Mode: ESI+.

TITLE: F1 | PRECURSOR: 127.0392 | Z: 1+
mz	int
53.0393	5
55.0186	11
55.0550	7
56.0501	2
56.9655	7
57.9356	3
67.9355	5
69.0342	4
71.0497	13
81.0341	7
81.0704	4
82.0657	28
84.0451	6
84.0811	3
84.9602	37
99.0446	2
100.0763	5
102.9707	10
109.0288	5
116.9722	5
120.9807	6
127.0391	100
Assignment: Tentative composition C6H7O3+. A better scan would help confirm this. tR 2.4 min.

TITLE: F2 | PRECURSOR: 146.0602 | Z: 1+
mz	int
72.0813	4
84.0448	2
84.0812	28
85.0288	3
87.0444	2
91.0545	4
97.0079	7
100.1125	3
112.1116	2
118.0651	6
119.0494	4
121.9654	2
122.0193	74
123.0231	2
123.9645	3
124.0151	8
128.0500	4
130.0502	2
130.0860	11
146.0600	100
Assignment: Ion formula C9H8NO+; adduct and structure open. A better scan would help confirm this. Some main peaks are unassigned, so the spectrum may be mixed. tR 2.5 min.

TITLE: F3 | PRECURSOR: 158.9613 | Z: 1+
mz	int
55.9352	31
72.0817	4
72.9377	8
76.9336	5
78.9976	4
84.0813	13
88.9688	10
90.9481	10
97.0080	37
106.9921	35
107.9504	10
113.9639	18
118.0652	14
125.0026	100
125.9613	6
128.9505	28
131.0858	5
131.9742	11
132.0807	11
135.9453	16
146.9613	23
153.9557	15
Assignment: Likely inorganic or metal-containing ion. tR 2.4 min.

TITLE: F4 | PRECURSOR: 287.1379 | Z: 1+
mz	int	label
69.0067	6
69.0705	5	C5H9+
70.0657	28	C4H8N+
72.0816	7	C4H10N+
84.0811	32	C5H10N+
86.0968	18	C5H12N+
100.0761	6	C5H10NO+ loss of C11H9NO2
104.1073	6
110.0710	7
116.0702	9	C5H10NO2+ loss of C11H9NO
122.0598	21	C7H8NO+ loss of C9H11NO2
128.0701	9	C6H10NO2+ loss of C10H9NO
140.0706	57	C7H10NO2+ loss of C9H9NO
148.0756	44	C9H10NO+ loss of C7H9NO2
168.1949	6
175.1195	6
187.0862	7	C11H11N2O+ loss of C5H8O2
188.8767	7
227.1164	12
269.0968	11
269.1281	100	C16H17N2O2+ loss of H2O
287.1383	100	C16H19N2O3+ precursor
Assignment: Tentative composition C16H19N2O3+. May be an in-source fragment. tR 2.4 min.

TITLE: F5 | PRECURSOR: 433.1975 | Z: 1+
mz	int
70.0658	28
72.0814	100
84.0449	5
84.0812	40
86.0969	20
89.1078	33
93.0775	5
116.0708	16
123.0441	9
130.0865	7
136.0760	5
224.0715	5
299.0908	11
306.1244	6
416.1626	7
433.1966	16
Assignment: By mass alone: 136.0760 C8H10NO+, 130.0865 C6H12NO2+, 123.0441 C7H7O2+, 116.0708 C5H10NO2+, 89.1078 C4H13N2+, 86.0969 C5H12N+, 84.0812 C5H10N+, 72.0814 C4H10N+, 70.0658 C4H8N+. Formula candidates: C23H25N6O3+ 0.12. tR 2.5 min.

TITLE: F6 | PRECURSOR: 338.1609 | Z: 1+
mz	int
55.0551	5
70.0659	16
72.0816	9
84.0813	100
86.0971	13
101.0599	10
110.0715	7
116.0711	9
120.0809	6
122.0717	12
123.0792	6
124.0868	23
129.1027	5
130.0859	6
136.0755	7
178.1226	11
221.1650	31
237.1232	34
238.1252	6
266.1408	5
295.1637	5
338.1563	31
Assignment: By mass alone: 124.0868 C6H10N3+, 122.0717 C6H8N3+, 120.0809 C8H10N+, 116.0711 C5H10NO2+, 110.0715 C5H8N3+, 101.0599 C5H9O2+, 86.0971 C5H12N+, 84.0813 C5H10N+, 70.0659 C4H8N+. tR 2.5 min.

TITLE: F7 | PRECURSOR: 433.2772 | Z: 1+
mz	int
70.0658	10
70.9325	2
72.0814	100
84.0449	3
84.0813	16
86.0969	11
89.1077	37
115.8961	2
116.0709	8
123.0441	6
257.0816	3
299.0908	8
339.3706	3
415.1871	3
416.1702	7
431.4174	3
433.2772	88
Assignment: By mass alone: 123.0441 C7H7O2+, 116.0709 C5H10NO2+, 89.1077 C4H13N2+, 86.0969 C5H12N+, 84.0813 C5H10N+, 72.0814 C4H10N+, 70.0658 C4H8N+. tR 2.5 min.

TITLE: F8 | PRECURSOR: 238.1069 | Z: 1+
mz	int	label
55.0550	10	C4H7+ loss of C8H9NO4
57.0708	7	C4H9+ loss of C8H7NO4
82.0657	18	C5H8N+ loss of C7H8O4
84.0813	42	C5H10N+ loss of C7H6O4
86.0970	8	C5H12N+ loss of C7H4O4
89.0425	22
94.0655	14	C6H8N+ loss of C6H8O4
96.0810	9	C6H10N+ loss of C6H6O4
101.0604	7	C5H9O2+ loss of C7H7NO2
110.0603	9	C6H8NO+ loss of C6H8O3
120.0810	23	C8H10N+ loss of C4H6O4
122.0601	13	C7H8NO+ loss of C5H8O3
136.1119	8	C9H14N+ loss of C3H2O4
138.0911	13	C8H12NO+ loss of C4H4O3
146.0970	14	C10H12N+ loss of C2H4O4
148.1120	33	C10H14N+ loss of C2H2O4
150.0570	8
164.1069	100	C10H14NO+ loss of C2H2O3
165.1107	8
192.1010	30
210.1124	20	C11H16NO3+ loss of CO
238.1082	14	C12H16NO4+ precursor
Assignment: C12H16NO4+; most likely C12H15NO4 as [M+H]+. No structure assigned. tR 2.3 min.

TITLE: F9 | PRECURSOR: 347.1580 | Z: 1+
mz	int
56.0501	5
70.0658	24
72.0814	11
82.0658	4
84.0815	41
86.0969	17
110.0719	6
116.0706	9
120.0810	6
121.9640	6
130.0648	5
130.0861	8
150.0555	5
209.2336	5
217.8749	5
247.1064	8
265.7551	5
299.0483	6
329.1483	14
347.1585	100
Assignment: Mass differences fit H2O to 329.1483. By mass alone: 130.0648 C9H8N+, 120.0810 C8H10N+, 116.0706 C5H10NO2+, 86.0969 C5H12N+, 84.0815 C5H10N+, 82.0658 C5H8N+, 72.0814 C4H10N+, 70.0658 C4H8N+, 56.0501 C3H6N+. tR 2.4 min.

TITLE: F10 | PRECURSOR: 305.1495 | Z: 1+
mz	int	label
55.0550	10	C4H7+
70.0658	31	C4H8N+
72.0815	11	C4H10N+
81.0341	23	C5H5O+
84.0814	58	C5H10N+
86.0969	21	C5H12N+
100.0761	25	C5H10NO+
101.0600	14	C5H9O2+
115.9006	7
116.0708	10	C5H10NO2+ loss of C11H11NO2
120.0810	7	C8H10N+ loss of C8H11NO4
130.0861	11	C6H12NO2+ loss of C10H9NO2
160.0756	10	C10H10NO+ loss of C6H11NO3
188.0702	75	C11H10NO2+ loss of C5H11NO2
193.8736	8
206.0817	9	C11H12NO3+ loss of C5H9NO
207.1130	16	C11H15N2O2+ loss of C5H6O2
259.1798	18
287.1380	100
287.1675	10
288.1397	11
305.1484	46	C16H21N2O4+ precursor
Assignment: Tentative composition C16H21N2O4+. Another ion of the same compound would help confirm this. tR 2.5 min.

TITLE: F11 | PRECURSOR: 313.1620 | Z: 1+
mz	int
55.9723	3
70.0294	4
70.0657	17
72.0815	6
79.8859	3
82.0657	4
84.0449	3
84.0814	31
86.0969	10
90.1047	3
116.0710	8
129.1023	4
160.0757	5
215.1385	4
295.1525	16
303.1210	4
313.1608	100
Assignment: Mass differences fit H2O to 295.1525. Formula candidates: C12H21N6O4+ 0.69. If right, neutral C12H20N6O4, [M+H]+. If C12H21N6O4+: fragments: 295.1525 C12H19N6O3+, 129.1023 C6H13N2O+, 116.0710 C5H10NO2+, 86.0969 C5H12N+, 84.0814 C5H10N+, 84.0449 C4H6NO+, 82.0657 C5H8N+, 72.0815 C4H10N+, 70.0657 C4H8N+, 70.0294 C3H4NO+. tR 2.5 min.

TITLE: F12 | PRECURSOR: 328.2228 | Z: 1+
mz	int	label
70.0658	100	C4H8N+
72.0815	17	C4H10N+
84.0814	34	C5H10N+
86.0970	27	C5H12N+
112.0763	9	C6H10NO+
116.0710	8	C5H10NO2+
120.0807	5	C8H10N+
123.0440	8	C7H7O2+
136.0757	67	C8H10NO+ loss of C8H20N2O3
140.0704	7	C7H10NO2+ loss of C9H20N2O2
148.1121	11	C10H14N+ loss of C6H16N2O4
152.0704	5	C8H10NO2+ loss of C8H20N2O2
166.0859	6	C9H12NO2+ loss of C7H18N2O2
169.1335	35	C9H17N2O+ loss of C7H13NO3
183.1487	7	C10H19N2O+ loss of C6H11NO3
194.1182	6	C11H16NO2+ loss of C5H14N2O2
197.1285	17	C10H17N2O2+ loss of C6H13NO2
211.1438	10	C11H19N2O2+ loss of C5H11NO2
215.1387	67	C10H19N2O3+ loss of C6H11NO
216.1423	5
217.1343	5	C13H17N2O+ loss of C3H13NO3
328.2231	11	C16H30N3O4+ precursor
Assignment: [M+H]+ of C16H29N3O4; a weak lead is Ile-Pro-Val, CCC(C)C(N)C(=O)N1CCCC1C(=O)NC(C(=O)O)C(C)C or something close to it. tR 2.4 min.

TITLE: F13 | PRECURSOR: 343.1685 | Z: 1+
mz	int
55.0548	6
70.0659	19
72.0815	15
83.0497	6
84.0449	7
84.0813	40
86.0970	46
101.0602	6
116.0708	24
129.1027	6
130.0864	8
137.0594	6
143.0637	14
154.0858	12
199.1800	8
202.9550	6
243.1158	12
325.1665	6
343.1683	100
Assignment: Formula candidates: C16H27N2O4S+ 0.68. If right, neutral C16H26N2O4S, [M+H]+. If C16H27N2O4S+: fragments: 243.1158 C11H19N2O2S+, 199.1800 C11H23N2O+, 154.0858 C8H12NO2+, 143.0637 C6H11N2S+, 137.0594 C8H9O2+, 130.0864 C6H12NO2+, 129.1027 C6H13N2O+, 116.0708 C5H10NO2+, 101.0602 C5H9O2+, 86.0970 C5H12N+, 84.0813 C5H10N+, 84.0449 C4H6NO+, 83.0497 C5H7O+, 72.0815 C4H10N+, 70.0659 C4H8N+, 55.0548 C4H7+. tR 2.4 min.

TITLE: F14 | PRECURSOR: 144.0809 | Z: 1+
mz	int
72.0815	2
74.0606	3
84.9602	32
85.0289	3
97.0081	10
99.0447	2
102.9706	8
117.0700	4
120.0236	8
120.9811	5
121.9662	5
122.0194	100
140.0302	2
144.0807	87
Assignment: Tentative composition C10H10N+. The call may need more than this one scan. Some main peaks are unassigned, so the spectrum may be mixed. tR 2.5 min.

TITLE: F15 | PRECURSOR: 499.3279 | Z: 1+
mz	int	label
58.0659	8	C3H8N+
70.0658	11	C4H8N+
72.0815	16	C4H10N+
84.0813	29	C5H10N+
86.0971	13	C5H12N+
107.0496	10	C7H7O+
110.0716	5	C5H8N3+
112.1123	91	C7H14N+
116.0708	9	C5H10NO2+
129.1386	59	C7H17N2+
130.0863	9	C6H12NO2+
149.0597	7	C9H9O2+
205.1333	10	C12H17N2O+
206.1176	84	C12H16NO2+
207.1212	5
220.1340	5	C13H18NO2+
260.9762	5
277.1904	20
411.3076	5
471.5735	5
499.3270	100	C28H43N4O4+ precursor
Assignment: [M+H]+ of C28H42N4O4; a weak lead is O=C(CCc1ccccc1O)NCCCNCCCCNCCCNC(=O)CCc1ccccc1O or something close to it. Likely class: Phenols. tR 2.4 min.
Chance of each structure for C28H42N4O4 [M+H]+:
- O=C(CCc1ccccc1O)NCCCNCCCCNCCCNC(=O)CCc1ccccc1O 17%
- NCCCNCCCCN(CCCNC(=O)CCc1ccc(O)cc1)C(=O)CCc1ccc(O)cc1 (in silico) 7%
- O=C(CCc1ccc(O)cc1)NCCCNCCCCNCCCNC(=O)CCc1ccc(O)cc1 4%
- other 72%

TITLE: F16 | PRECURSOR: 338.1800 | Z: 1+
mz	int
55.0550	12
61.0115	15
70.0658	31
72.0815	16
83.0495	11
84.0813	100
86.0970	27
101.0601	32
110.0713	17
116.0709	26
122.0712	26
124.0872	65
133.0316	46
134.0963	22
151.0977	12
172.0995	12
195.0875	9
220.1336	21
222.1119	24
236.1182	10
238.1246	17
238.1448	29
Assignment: By mass alone: 134.0963 C9H12N+, 124.0872 C6H10N3+, 122.0712 C6H8N3+, 116.0709 C5H10NO2+, 110.0713 C5H8N3+, 101.0601 C5H9O2+, 86.0970 C5H12N+, 84.0813 C5H10N+, 83.0495 C5H7O+, 72.0815 C4H10N+, 70.0658 C4H8N+. tR 2.4 min.

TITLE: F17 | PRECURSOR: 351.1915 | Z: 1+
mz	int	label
55.0551	4	C4H7+
56.0218	4
70.0658	30	C4H8N+
72.0815	16	C4H10N+
84.0812	52	C5H10N+
86.0969	14	C5H12N+
88.0397	5	C3H6NO2+
100.0230	5
101.0603	9	C5H9O2+
116.0709	17	C5H10NO2+
120.0812	7	C8H10N+
128.0709	5	C6H10NO2+
129.1025	7	C6H13N2O+
130.0865	13	C6H12NO2+
136.0759	6	C8H10NO+
182.0808	7	C9H12NO3+ loss of C9H15NO2
225.1241	10	C11H17N2O3+ loss of C7H10O2
233.1287	21	C13H17N2O2+ loss of C5H10O3
295.8649	5
303.1346	5	C16H19N2O4+ loss of C2H8O
314.9890	6
351.1908	100	C18H27N2O5+ precursor
Assignment: Tentative composition C18H27N2O5+. tR 2.4 min.

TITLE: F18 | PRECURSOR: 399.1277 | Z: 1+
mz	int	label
70.0658	23	C4H8N+
72.0814	11	C4H10N+
84.0444	4	C4H6NO+
84.0812	25	C5H10N+
86.0969	26	C5H12N+
110.0719	9	C5H8N3+
111.8954	4
114.8487	4
116.0709	12	C5H10NO2+
128.0709	4	C6H10NO2+
129.1027	6	C6H13N2O+
130.0864	7	C6H12NO2+
188.0710	5	C11H10NO2+
201.1228	4	C9H17N2O3+ loss of C8H3N2NaO3
207.1113	4	C9H16N2NaO2+ loss of C8H4N2O4
217.9747	5
279.0835	8	C12H16NaO6+ loss of C5H4N4
356.1222	6	C16H19N3NaO5+ loss of HNCO
359.1608	5
399.1261	100	C17H20N4NaO6+ precursor
Assignment: [M+Na]+ of C17H20N4O6, probably Riboflavin, Cc1cc2nc3c(=O)[nH]c(=O)nc-3n(CC(O)C(O)C(O)CO)c2cc1C. Likely class: Pteridines and derivatives. tR 2.5 min.
Chance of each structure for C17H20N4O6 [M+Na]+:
- Riboflavin, Cc1cc2nc3c(=O)[nH]c(=O)nc-3n(CC(O)C(O)C(O)CO)c2cc1C 79%
- other 21%

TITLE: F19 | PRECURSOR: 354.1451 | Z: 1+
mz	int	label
70.0658	24	C4H8N+
84.0813	37	C5H10N+
86.0969	17	C5H12N+
116.0706	10	C5H10NO2+
130.0652	76	C9H8N+
134.0601	15	C8H8NO+
136.0756	13	C8H10NO+
150.0548	100	C8H8NO2+
152.0706	99	C8H10NO2+
159.0916	17	C10H11N2+ loss of C9H9NO4
163.0867	46	C9H11N2O+ loss of C10H9NO3
181.0970	18	C9H13N2O2+ loss of C10H7NO2
207.0761	26	C10H11N2O3+ loss of C9H9NO
225.0867	68	C10H13N2O4+ loss of C9H7N
249.1019	24	C16H13N2O+ loss of C3H7NO3
267.1127	21	C16H15N2O2+ loss of C3H5NO2
275.1175	47	C18H15N2O+ loss of CH5NO3
281.1277	74
292.1437	34
293.1252	28
310.1551	37	C18H20N3O2+ loss of CO2
354.1450	46	C19H20N3O4+ precursor
Assignment: C19H20N3O4+; most likely C19H19N3O4 as [M+H]+. No structure assigned. tR 2.5 min.
Chance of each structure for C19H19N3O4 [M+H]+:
- Cc1ncc(CO)c(C2NC(C(=O)O)Cc3c2[nH]c2ccccc32)c1O 46%
- Cc1ncc(CO)c(C=NC(Cc2c[nH]c3ccccc23)C(=O)O)c1O 9%
- O=C(O)C1=CC(=CC=NC(Cc2c[nH]c3ccccc23)C(=O)O)CCN1 3%
- other 42%

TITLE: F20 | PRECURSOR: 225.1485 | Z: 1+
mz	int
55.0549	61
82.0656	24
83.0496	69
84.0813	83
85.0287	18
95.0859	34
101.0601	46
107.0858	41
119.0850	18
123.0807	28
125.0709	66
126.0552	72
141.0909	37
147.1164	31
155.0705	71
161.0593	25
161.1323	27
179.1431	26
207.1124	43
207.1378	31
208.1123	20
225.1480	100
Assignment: Mass differences fit H2O to 207.1378, CH2O2 to 179.1431, CH2O2 + H2O to 161.1323. By mass alone: 161.1323 C12H17+, 155.0705 C8H11O3+, 141.0909 C8H13O2+, 123.0807 C8H11O+, 107.0858 C8H11+, 101.0601 C5H9O2+, 95.0859 C7H11+, 85.0287 C4H5O2+, 83.0496 C5H7O+, 55.0549 C4H7+. tR 2.4 min.

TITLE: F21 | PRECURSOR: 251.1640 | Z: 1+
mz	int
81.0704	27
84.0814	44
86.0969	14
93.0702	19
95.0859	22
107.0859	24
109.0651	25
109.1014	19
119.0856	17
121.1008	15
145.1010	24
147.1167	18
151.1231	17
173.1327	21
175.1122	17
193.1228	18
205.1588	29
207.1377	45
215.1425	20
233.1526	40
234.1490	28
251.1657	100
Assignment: Mass differences fit 2 H2O to 215.1425, CH2O2 to 205.1588. By mass alone: 173.1327 C13H17+, 147.1167 C11H15+, 145.1010 C11H13+, 121.1008 C9H13+, 119.0856 C9H11+, 109.1014 C8H13+, 109.0651 C7H9O+, 107.0859 C8H11+, 95.0859 C7H11+, 93.0702 C7H9+, 86.0969 C5H12N+, 84.0814 C5H10N+, 81.0704 C6H9+. tR 2.4 min.

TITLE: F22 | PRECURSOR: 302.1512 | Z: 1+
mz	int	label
70.0658	100	C4H8N+
72.0814	12	C4H10N+
84.0813	40	C5H10N+
86.0968	15	C5H12N+
110.0714	7	C5H8N3+ loss of C11H12O3
114.0550	16	C5H8NO2+ loss of C11H12N2O
116.0708	25	C5H10NO2+ loss of C11H10N2O
128.0709	23	C6H10NO2+ loss of C10H10N2O
130.0650	10	C9H8N+ loss of C7H12N2O3
132.0810	24	C9H10N+ loss of C7H10N2O3
142.0863	14	C7H12NO2+ loss of C9H8N2O
142.1228	15	C8H16NO+ loss of C8H4N2O2
144.1384	18
159.0916	80	C10H11N2+ loss of C6H9NO3
170.0602	17	C11H8NO+ loss of C5H12N2O2
188.0701	11	C11H10NO2+ loss of C5H10N2O
202.0857	8	C12H12NO2+ loss of C4H8N2O
237.1023	7	C15H13N2O+ loss of CH7NO2
257.1024	7
283.1069	14
285.1236	42	C16H17N2O3+ loss of NH3
302.1509	21	C16H20N3O3+ precursor
Assignment: [M+H]+ of C16H19N3O3; probably trp-pro, NC(Cc1c[nH]c2ccccc12)C(=O)N1CCCC1C(=O)O or a near isomer. Likely class: Carboxylic acids and derivatives. tR 2.5 min.
Chance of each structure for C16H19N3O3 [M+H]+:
- trp-pro, NC(Cc1c[nH]c2ccccc12)C(=O)N1CCCC1C(=O)O 88%
- other 12%

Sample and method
Species: Rattus norvegicus
Instrument: Q Exactive
Strain: Sprague Dawley
Time: time point 1
Treatment: prebiotic diet (GOS and polydextrose)
Extract: methanol-water methanol-water (1:1)
Latitude and longitude as deposited: 42.06 N, 87.67 W
Method: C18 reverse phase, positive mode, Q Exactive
Material: feces
Title: ONR Primary - Stool and Plasma
Tags: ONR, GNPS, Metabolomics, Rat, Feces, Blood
